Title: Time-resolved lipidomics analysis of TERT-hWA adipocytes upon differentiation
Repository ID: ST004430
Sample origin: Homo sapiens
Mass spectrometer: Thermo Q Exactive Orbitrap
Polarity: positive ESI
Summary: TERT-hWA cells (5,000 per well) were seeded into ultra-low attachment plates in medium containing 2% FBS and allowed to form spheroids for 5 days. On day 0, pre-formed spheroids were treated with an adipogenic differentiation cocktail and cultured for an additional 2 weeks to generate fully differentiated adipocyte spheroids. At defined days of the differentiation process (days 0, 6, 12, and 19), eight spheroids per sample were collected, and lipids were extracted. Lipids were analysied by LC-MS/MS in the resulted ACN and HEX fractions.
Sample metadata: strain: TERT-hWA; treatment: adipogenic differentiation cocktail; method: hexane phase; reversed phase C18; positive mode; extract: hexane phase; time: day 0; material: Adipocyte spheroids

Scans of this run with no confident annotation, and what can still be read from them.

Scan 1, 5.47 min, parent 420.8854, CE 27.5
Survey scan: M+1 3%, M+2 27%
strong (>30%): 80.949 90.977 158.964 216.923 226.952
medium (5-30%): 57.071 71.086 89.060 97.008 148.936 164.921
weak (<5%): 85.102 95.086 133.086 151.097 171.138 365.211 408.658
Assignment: Likely inorganic or metal-containing ion.

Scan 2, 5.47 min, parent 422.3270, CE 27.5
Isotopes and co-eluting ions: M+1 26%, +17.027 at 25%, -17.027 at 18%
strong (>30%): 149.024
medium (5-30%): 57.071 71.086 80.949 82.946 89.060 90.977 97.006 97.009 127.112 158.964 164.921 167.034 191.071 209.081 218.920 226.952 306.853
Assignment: Ion C25H44NO4+, likely [M+NH4]+ of C25H40O4; structure open. Class: Benzene and substituted derivatives.
Peak formulas, by exact mass: 209.081 C11H13O4+; 191.071 C11H11O3+; 167.034 C8H7O4+; 149.024 C8H5O3+; 127.112 C8H15O+; 71.086 C5H11+; 57.071 C4H9+
Candidates for C25H40O4 [M+NH4]+, with the chance of each: 3-O-nonyl 1-O-octyl benzene-1,3-dicarboxylate, CCCCCCCCCOC(=O)c1cccc(C(=O)OCCCCCCCC)c1: 0.04; 1-O-propyl 3-O-tetradecyl benzene-1,3-dicarboxylate, CCCCCCCCCCCCCCOC(=O)c1cccc(C(=O)OCCC)c1: 0.04; 1-O-propyl 4-O-tetradecyl benzene-1,4-dicarboxylate, CCCCCCCCCCCCCCOC(=O)c1ccc(C(=O)OCCC)cc1: 0.04; other: 0.88

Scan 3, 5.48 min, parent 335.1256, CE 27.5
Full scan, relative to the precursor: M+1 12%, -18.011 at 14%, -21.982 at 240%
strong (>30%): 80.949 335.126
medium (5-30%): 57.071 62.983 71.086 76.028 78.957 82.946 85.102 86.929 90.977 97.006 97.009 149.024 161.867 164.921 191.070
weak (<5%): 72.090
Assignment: Composition C19H20NaO4+; not identified further. Another ion of the same compound would help confirm this.

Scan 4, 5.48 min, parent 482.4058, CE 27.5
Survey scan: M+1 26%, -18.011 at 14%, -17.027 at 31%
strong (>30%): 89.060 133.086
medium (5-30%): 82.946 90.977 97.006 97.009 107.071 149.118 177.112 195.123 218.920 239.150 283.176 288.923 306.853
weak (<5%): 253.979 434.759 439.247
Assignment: Ion C25H56NO7+, likely [M+NH4]+ of C25H52O7; structure open. Class: Organooxygen compounds.
Peak formulas, by exact mass: 283.176 C12H27O7+; 239.150 C10H23O6+; 195.123 C8H19O5+; 149.118 C7H17O3+; 107.071 C4H11O3+
Candidates for C25H52O7 [M+NH4]+, with the chance of each: CCCCCCCCCCCCCOCCOCCOCCOCCOCCOCCO: 0.27; CCCCCCCCCCCC(C)OCCOCCOCCOCCOCCOCCO (in silico): 0.08; other: 0.65

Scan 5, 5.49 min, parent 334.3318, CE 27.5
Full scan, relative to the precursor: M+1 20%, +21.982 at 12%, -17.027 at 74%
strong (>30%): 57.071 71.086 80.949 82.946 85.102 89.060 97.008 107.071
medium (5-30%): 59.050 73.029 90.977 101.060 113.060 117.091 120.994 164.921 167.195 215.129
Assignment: Composition C19H44NO3+; not identified further. Another ion of the same compound would help confirm this.

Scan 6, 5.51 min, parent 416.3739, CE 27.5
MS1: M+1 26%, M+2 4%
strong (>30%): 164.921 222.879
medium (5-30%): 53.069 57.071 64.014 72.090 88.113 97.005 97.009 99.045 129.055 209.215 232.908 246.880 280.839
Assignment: Tentative composition C24H50NO4+. A better scan would help confirm this. Much of the strong signal is not assigned to this ion.

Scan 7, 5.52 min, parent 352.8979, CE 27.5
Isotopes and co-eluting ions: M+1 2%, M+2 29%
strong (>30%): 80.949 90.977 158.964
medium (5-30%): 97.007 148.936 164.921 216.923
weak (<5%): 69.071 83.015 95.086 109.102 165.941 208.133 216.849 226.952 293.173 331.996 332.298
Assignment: Likely inorganic or metal-containing ion.

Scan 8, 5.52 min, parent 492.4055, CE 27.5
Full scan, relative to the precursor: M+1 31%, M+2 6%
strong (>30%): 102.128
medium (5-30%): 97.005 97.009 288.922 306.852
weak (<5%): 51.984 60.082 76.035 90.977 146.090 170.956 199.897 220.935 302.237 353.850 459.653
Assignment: Tentative composition C30H54NO4+.
Peak formulas, by exact mass: 102.128 C6H16N+

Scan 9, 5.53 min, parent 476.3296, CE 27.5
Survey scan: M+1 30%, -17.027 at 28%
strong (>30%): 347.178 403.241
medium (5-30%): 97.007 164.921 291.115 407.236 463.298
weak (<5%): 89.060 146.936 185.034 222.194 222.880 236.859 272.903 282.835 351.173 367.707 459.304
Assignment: [M+NH4]+ of C28H43O3P; best candidate, uncertain: bis(2,4-ditert-butylphenyl) hydrogen phosphite, CC(C)(C)c1ccc(OP(O)Oc2ccc(C(C)(C)C)cc2C(C)(C)C)c(C(C)(C)C)c1. Class: Benzene and substituted derivatives.
Peak formulas, by exact mass: 459.304 C28H44O3P+ (loss of NH3); 403.241 C24H36O3P+ (loss of C4H11N); 347.178 C20H28O3P+; 291.115 C16H20O3P+
Candidates for C28H43O3P [M+NH4]+, with the chance of each: bis(2,4-ditert-butylphenyl) hydrogen phosphite, CC(C)(C)c1ccc(OP(O)Oc2ccc(C(C)(C)C)cc2C(C)(C)C)c(C(C)(C)C)c1: 0.56; other: 0.44

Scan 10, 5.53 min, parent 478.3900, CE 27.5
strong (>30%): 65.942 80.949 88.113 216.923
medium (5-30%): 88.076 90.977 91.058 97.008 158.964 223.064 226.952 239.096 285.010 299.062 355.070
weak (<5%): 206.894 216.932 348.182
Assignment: Tentative composition C29H52NO4+. A better scan would help confirm this. Much of the strong signal is not assigned to this ion. The spectrum may be mixed.

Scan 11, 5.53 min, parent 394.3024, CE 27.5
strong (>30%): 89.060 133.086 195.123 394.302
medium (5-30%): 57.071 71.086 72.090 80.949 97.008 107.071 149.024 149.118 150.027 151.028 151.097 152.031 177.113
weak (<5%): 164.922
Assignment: Small ions: 151.097 C6H15O4+, 149.118 C7H17O3+, 133.086 C6H13O3+, 107.071 C4H11O3+, 89.060 C4H9O2+. Formula: undetermined. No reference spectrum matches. The spectrum may be mixed.

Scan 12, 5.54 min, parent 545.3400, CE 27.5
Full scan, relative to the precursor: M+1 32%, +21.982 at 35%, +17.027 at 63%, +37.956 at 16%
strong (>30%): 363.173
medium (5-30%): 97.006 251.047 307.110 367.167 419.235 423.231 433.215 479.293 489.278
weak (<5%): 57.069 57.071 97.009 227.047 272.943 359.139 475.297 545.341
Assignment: Ranked ion formulas (unconfirmed): C32H50O5P+ (75% of fragment height). If right, neutral C32H49O5P, [M+H]+. Under C32H50O5P+: fragments: 489.278 C28H42O5P+, 479.293 C27H44O5P+, 433.215 C24H34O5P+, 423.231 C23H36O5P+, 419.235 C24H36O4P+, 367.167 C19H28O5P+, 363.173 C20H28O4P+, 307.110 C16H20O4P+, 251.047 C12H12O4P+, 97.006 CH6O3P+, 57.071 C4H9+. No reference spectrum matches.

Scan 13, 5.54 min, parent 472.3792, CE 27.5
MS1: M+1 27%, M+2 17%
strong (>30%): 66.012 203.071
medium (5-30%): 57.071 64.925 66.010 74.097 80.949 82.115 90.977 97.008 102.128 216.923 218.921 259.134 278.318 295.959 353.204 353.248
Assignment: Tentative composition C30H50NO3+.
Peak formulas, by exact mass: 259.134 C16H19O3+; 203.071 C12H11O3+; 102.128 C6H16N+; 74.097 C4H12N+; 66.010 C4H2O+•; 57.071 C4H9+

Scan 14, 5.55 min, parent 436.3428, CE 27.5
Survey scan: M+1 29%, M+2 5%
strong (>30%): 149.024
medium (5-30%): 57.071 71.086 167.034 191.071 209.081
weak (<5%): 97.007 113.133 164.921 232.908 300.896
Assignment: Ion C26H46NO4+, likely [M+NH4]+ of C26H42O4; structure open. Class: Benzene and substituted derivatives.
Peak formulas, by exact mass: 209.081 C11H13O4+; 191.071 C11H11O3+; 167.034 C8H7O4+; 149.024 C8H5O3+; 71.086 C5H11+; 57.071 C4H9+
Candidates for C26H42O4 [M+NH4]+, with the chance of each: Dinonyl phthalate, CCCCCCCCCOC(=O)c1ccccc1C(=O)OCCCCCCCCC: 0.11; Octyl decyl phthalate, CCCCCCCCCCOC(=O)c1ccccc1C(=O)OCCCCCCCC: 0.05; 1-O-heptyl 2-O-undecyl benzene-1,2-dicarboxylate, CCCCCCCCCCCOC(=O)c1ccccc1C(=O)OCCCCCCC: 0.04; bis(2-ethylheptyl) benzene-1,2-dicarboxylate, CCCCCC(CC)COC(=O)c1ccccc1C(=O)OCC(CC)CCCCC: 0.03; other: 0.77

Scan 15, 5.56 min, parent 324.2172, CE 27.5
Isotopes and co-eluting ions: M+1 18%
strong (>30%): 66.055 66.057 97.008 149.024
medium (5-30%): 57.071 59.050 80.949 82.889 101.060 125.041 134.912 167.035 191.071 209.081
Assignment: Tentative composition C18H30NO4+.
Peak formulas, by exact mass: 209.081 C11H13O4+; 167.035 C8H7O4+; 149.024 C8H5O3+; 101.060 C5H9O2+; 59.050 C3H7O+; 57.071 C4H9+
Candidates for C18H26O4 [M+NH4]+, with the chance of each: 4-O-heptyl 1-O-propyl benzene-1,4-dicarboxylate, CCCCCCCOC(=O)c1ccc(C(=O)OCCC)cc1: 0.07; CCCOC(=O)c1ccccc1C(=O)OC(C(C)C)C(C)C: 0.04; other: 0.89

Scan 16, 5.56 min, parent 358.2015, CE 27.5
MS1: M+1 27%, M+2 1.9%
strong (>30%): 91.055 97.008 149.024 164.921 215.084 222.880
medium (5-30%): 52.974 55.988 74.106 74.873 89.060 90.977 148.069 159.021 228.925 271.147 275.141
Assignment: Tentative composition C21H28NO4+. A better scan would help confirm this. Much of the strong signal is not assigned to this ion.

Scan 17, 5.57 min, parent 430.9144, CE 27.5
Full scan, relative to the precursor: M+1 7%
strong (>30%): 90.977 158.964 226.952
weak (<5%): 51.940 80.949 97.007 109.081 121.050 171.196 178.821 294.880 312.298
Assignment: Probably not a sample metabolite as such: salt cluster ion, C6H6O12Na7+.

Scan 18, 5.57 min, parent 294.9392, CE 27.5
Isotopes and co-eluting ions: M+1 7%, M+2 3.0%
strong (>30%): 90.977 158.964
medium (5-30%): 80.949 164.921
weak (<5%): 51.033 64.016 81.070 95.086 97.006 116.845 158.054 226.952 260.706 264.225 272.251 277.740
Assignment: Likely inorganic or metal-containing ion.

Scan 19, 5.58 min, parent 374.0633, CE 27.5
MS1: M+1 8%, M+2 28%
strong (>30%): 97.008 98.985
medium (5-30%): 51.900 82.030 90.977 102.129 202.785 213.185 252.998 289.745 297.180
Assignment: Likely inorganic or metal-containing ion. A better scan would help confirm this.

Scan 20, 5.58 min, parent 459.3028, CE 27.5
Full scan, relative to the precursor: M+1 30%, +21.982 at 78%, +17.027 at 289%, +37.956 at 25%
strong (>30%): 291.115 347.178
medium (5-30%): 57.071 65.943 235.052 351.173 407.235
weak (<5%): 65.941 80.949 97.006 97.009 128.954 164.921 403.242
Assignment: [M+H]+ of C28H43O3P; best candidate, uncertain: bis(2,4-ditert-butylphenyl) hydrogen phosphite, CC(C)(C)c1ccc(OP(O)Oc2ccc(C(C)(C)C)cc2C(C)(C)C)c(C(C)(C)C)c1. Class: Benzene and substituted derivatives.
Peak formulas, by exact mass: 403.242 C24H36O3P+ (loss of C4H8); 347.178 C20H28O3P+; 291.115 C16H20O3P+; 235.052 C12H12O3P+; 57.071 C4H9+
Candidates for C28H43O3P [M+H]+, with the chance of each: bis(2,4-ditert-butylphenyl) hydrogen phosphite, CC(C)(C)c1ccc(OP(O)Oc2ccc(C(C)(C)C)cc2C(C)(C)C)c(C(C)(C)C)c1: 0.60; other: 0.40

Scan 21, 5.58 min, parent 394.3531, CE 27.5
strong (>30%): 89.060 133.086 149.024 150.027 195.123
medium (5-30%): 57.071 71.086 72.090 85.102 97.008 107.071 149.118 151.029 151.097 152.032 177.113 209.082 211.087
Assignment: Ion C21H48NO5+, likely [M+NH4]+ of C21H44O5; structure open. Class: Organooxygen compounds. The spectrum may be mixed.
Peak formulas, by exact mass: 195.123 C8H19O5+; 151.097 C6H15O4+; 149.118 C7H17O3+; 107.071 C4H11O3+; 85.102 C6H13+; 71.086 C5H11+; 57.071 C4H9+
Candidates for C21H44O5 [M+NH4]+, with the chance of each: 2-[2-[2-(2-tridecoxyethoxy)ethoxy]ethoxy]ethanol, CCCCCCCCCCCCCOCCOCCOCCOCCO: 0.23; CCCCCCCCCCCC(C)OCCOCCOCCOCCO (in silico): 0.04; other: 0.73

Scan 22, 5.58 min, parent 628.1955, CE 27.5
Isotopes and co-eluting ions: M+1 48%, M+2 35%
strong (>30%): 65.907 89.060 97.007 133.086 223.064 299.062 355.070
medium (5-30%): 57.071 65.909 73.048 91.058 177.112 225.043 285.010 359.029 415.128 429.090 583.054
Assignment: Likely siloxane background ion. A better scan would help confirm this.

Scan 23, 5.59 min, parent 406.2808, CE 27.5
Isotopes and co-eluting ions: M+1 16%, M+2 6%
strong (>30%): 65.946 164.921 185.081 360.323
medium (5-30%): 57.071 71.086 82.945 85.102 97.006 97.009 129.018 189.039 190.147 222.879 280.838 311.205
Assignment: Tentative composition C20H40NO7+. This spectrum alone may not be enough to confirm it. Much of the strong signal is not assigned to this ion.

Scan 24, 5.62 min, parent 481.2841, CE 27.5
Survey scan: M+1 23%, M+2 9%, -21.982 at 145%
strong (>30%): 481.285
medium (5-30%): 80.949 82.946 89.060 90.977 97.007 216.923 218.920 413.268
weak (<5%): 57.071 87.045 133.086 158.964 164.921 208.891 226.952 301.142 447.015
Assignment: Tentative composition C28H43NaO3P+. Another ion of the same compound would help confirm this.

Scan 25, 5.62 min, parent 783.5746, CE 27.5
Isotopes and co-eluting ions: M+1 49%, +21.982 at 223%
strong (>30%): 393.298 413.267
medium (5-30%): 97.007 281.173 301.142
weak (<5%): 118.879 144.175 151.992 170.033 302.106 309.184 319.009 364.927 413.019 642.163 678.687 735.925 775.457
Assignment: Ion C46H80NaO8+, likely [M+Na]+ of C46H80O8; structure open. A better scan would help confirm this.
Peak formulas, by exact mass: 413.267 C24H38NaO4+; 393.298 C22H42NaO4+; 301.142 C16H22NaO4+; 281.173 C14H26NaO4+
